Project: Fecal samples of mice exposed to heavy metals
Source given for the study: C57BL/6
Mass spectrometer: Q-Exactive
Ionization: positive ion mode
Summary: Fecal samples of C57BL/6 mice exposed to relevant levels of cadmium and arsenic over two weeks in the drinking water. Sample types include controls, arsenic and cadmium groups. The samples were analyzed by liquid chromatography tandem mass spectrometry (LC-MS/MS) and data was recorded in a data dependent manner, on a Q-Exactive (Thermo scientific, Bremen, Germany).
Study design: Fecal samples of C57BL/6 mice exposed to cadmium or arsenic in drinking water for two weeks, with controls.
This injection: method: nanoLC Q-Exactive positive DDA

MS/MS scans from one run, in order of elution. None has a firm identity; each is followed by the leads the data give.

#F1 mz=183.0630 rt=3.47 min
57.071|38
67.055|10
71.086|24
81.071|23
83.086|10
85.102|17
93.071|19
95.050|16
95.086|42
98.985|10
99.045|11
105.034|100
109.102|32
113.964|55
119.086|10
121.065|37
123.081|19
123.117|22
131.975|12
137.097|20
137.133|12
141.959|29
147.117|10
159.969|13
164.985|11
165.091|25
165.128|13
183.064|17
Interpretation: Ion formula probably C7H12NaO4+. Another ion of the same compound would help confirm this.

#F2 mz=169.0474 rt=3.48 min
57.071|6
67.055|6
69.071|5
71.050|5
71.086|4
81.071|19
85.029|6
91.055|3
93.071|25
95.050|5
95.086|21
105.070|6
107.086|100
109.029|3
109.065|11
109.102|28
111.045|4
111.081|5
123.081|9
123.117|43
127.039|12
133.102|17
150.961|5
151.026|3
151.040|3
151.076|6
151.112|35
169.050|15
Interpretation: Ion formula probably C6H10NaO4+. Another ion of the same compound would help confirm this. Some main peaks are unassigned, so the spectrum may be mixed.

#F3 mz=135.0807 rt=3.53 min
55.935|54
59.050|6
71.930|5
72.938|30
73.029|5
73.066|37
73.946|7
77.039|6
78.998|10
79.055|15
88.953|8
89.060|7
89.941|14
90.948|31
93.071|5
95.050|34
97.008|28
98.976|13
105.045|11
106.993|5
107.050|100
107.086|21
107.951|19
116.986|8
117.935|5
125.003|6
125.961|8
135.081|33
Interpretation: Composition C9H11O+; not identified further.

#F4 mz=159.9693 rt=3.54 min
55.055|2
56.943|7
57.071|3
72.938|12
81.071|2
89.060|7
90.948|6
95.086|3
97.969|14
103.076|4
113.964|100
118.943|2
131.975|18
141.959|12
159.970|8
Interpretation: Likely inorganic or metal-containing ion.

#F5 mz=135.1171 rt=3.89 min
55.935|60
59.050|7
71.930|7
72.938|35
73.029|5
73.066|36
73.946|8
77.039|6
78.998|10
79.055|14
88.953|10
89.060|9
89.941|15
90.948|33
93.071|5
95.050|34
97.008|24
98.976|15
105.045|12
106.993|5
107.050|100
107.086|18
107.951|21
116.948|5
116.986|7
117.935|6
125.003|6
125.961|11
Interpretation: Ion formula probably C10H15+. The call may need more than this one scan. Some main peaks are unassigned, so the spectrum may be mixed.

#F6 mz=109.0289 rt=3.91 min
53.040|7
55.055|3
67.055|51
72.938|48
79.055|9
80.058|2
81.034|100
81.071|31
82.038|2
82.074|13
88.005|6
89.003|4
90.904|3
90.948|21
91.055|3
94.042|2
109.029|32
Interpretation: Composition C6H5O2+; not identified further.

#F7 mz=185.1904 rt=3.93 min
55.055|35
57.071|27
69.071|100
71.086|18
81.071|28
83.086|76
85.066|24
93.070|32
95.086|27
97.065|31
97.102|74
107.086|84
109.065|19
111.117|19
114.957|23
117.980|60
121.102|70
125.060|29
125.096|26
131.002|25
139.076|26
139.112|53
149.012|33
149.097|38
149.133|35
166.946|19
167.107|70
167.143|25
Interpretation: Ion C12H25O+, likely [M+H]+ of C12H24O; structure open. Some main peaks are unassigned, so the spectrum may be mixed.

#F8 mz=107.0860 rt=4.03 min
70.981|3
71.930|14
72.938|6
78.998|3
79.055|100 [C6H7+ (loss of C2H4)]
81.071|19 [C6H9+ (loss of C2H2)]
88.953|4
88.991|4
89.060|3
89.941|15
91.055|11 [C7H7+ (loss of CH4)]
95.050|8
97.008|6
105.045|4
105.071|5
107.086|10 [C8H11+ (precursor)]
Interpretation: Ion formula probably C8H11+.

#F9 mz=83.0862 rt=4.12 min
53.040|5 [C4H5+ (loss of C2H6)]
55.019|3
55.055|100 [C4H7+ (loss of C2H4)]
71.030|3
83.086|5 [C6H11+ (precursor)]
Interpretation: Ion formula probably C6H11+.

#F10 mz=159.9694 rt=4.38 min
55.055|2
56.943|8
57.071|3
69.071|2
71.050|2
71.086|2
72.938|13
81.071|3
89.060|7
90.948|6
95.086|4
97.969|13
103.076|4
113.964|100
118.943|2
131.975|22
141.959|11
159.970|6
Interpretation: Likely inorganic or metal-containing ion.

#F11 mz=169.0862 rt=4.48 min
57.034|3
57.071|5 [C4H9+]
67.055|7 [C5H7+]
69.071|4
71.050|4
71.086|4
79.055|2
81.071|20 [C6H9+ (loss of C3H4O3)]
85.029|6 [C4H5O2+ (loss of C5H8O)]
91.055|3
93.071|25 [C7H9+ (loss of C2H4O3)]
95.050|5 [C6H7O+ (loss of C3H6O2)]
95.086|19 [C7H11+ (loss of C2H2O3)]
105.070|5 [C8H9+ (loss of CH2O2 + H2O)]
107.086|100 [C8H11+ (loss of CH2O3)]
109.065|11 [C7H9O+ (loss of C2H4O2)]
109.102|23
111.081|4
123.081|8 [C8H11O+ (loss of CH2O2)]
123.117|42
127.039|10 [C6H7O3+ (loss of C3H6)]
133.102|15
150.962|3
151.039|3
151.076|4 [C9H11O2+ (loss of H2O)]
151.112|32
151.148|3
169.088|15 [C9H13O3+ (precursor)]
Interpretation: Ion C9H13O3+, likely [M+H]+ of C9H12O3; structure open.

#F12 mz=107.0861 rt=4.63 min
70.981|3
71.930|11
72.938|4
78.998|3
79.055|100 [C6H7+ (loss of C2H4)]
81.071|19 [C6H9+ (loss of C2H2)]
88.953|4
88.991|3
89.060|3
89.941|13
91.055|11 [C7H7+ (loss of CH4)]
95.050|7
97.008|6
105.045|4
105.070|4
107.086|9 [C8H11+ (precursor)]
Interpretation: Ion formula probably C8H11+.

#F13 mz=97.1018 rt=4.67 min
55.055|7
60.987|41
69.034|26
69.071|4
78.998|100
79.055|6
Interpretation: Ion formula probably C7H13+. Another ion of the same compound would help confirm this.

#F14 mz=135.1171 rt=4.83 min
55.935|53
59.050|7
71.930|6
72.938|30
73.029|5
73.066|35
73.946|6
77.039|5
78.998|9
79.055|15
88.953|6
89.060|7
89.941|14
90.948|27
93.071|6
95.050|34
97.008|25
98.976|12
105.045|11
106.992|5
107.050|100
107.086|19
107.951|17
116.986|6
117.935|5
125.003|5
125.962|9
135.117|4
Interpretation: Ion formula probably C10H15+. Possibly formed in the source. Some main peaks are unassigned, so the spectrum may be mixed.

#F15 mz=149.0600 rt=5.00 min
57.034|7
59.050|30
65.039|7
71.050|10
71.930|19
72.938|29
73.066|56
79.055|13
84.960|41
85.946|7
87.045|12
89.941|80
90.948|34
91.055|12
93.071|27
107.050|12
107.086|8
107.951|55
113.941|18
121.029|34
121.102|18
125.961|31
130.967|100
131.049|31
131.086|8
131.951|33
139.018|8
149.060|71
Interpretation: Ion formula probably C9H9O2+.
